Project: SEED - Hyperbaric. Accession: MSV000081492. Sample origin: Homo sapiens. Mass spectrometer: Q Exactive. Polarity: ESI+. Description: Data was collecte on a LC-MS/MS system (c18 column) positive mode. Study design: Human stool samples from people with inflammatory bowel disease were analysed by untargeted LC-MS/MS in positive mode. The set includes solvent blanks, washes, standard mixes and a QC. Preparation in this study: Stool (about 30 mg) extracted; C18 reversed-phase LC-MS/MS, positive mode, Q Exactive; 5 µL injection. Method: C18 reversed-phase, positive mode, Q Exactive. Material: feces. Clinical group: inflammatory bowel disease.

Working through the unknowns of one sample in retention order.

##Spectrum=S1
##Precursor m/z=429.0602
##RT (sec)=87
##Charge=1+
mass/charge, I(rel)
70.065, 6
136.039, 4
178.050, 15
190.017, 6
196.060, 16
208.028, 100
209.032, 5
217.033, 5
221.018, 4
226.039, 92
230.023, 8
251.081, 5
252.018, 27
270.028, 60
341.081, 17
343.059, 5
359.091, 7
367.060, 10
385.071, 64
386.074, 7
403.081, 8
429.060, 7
Precursor loses CO2 to 385.071. Small ions: 70.065 C4H8N+.

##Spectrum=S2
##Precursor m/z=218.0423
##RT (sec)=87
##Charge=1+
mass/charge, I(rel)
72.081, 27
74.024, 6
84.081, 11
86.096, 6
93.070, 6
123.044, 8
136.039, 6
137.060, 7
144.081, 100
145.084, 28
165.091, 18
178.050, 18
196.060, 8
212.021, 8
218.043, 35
Composition C9H9NNaO4+; not identified further. Another ion of the same compound would help confirm this. Much of the strong signal is not assigned to this ion.

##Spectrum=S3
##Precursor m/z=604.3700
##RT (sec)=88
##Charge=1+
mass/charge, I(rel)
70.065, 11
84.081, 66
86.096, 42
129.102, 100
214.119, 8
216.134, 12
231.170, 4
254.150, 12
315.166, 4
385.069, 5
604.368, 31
Tentative formulas, best first: C31H50N5O7+ (score 0.23, explains 91%). Small ions: 129.102 C6H13N2O+, 86.096 C5H12N+, 84.081 C5H10N+, 70.065 C4H8N+.

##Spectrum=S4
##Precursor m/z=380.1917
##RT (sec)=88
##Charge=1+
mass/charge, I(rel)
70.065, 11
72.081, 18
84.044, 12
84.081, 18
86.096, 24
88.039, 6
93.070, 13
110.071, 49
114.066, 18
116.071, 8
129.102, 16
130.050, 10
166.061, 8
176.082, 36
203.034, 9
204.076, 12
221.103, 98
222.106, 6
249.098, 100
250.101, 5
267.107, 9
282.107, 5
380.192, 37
Assigned ions: 249.098 C11H13N4O3+, 221.103 C10H13N4O2+, 176.082 C9H10N3O+, 114.066 C4H8N3O+, 110.071 C5H8N3+, 86.096 C5H12N+. Likely formula C17H25N5O5 ([M+H]+, ion C17H26N5O5+).

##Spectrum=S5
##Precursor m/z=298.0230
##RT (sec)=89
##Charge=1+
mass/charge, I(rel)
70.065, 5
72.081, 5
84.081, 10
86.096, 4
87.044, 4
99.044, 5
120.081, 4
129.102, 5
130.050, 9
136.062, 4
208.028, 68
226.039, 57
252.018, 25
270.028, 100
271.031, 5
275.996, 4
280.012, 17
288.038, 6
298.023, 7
Tentative formulas, best first: C8H12NO9S+ (score 0.19, explains 81%); C8H14NO7P2+ (score 0.17, explains 75%). Precursor loses H2O to 280.012, CO to 270.028, CH2O2 to 252.018. Small ions: 130.050 C5H8NO3+, 99.044 C5H7O2+, 84.081 C5H10N+, 70.065 C4H8N+.

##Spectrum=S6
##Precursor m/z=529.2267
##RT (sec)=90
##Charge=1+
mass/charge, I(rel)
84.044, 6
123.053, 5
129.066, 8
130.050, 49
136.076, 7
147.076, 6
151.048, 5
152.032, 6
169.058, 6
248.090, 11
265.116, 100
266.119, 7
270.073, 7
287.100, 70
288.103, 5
Tentative composition C26H33N4O8+.

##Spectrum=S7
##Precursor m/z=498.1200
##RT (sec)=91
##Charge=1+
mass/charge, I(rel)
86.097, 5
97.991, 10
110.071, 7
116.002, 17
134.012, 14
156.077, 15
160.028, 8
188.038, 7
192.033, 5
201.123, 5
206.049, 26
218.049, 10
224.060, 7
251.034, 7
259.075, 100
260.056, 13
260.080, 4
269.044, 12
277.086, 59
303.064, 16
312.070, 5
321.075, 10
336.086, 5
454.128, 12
Small ions: 156.077 C6H10N3O2+, 110.071 C5H8N3+.

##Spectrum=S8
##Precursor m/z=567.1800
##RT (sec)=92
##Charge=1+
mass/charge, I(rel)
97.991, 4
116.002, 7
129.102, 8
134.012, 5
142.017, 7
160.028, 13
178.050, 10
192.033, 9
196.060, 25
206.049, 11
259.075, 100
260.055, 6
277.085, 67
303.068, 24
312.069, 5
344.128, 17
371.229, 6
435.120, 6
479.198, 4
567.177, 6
Tentative formulas, best first: C18H36N2O16P+ (score 0.13, explains 94%). Small ions: 129.102 C6H13N2O+.
